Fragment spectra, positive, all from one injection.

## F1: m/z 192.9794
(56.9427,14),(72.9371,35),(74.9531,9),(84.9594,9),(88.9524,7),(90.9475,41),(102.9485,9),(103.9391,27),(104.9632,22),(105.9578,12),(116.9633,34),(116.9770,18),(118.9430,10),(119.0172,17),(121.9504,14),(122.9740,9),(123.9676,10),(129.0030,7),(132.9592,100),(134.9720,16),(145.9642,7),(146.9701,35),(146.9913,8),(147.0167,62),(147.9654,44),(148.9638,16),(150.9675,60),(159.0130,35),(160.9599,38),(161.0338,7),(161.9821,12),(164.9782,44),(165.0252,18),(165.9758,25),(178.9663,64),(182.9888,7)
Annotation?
Reads as inorganic or metal-containing ion. Estimated probability 0.80. Retention time: 9.7 min.

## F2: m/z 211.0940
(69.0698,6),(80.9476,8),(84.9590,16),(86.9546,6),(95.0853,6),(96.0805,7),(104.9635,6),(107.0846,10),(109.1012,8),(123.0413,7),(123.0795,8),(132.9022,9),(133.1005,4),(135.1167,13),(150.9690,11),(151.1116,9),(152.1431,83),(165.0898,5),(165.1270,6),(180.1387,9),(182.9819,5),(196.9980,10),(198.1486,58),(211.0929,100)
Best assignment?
Best ion formula, uncertain: C9H16NaO4+. The call may need more than this one scan. Much of the strong signal is not assigned to this ion. Retention time: 9.7 min.

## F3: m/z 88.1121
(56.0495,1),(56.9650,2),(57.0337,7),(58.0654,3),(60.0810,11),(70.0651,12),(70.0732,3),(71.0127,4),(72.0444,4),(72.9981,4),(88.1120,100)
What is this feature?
Likely formula C5H13N ([M+H]+, ion C5H14N+). Retention time: 9.8 min.

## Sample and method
Species: Mus musculus
Instrument: Q Exactive HF
Run details: material: pancreatic islets
Dataset: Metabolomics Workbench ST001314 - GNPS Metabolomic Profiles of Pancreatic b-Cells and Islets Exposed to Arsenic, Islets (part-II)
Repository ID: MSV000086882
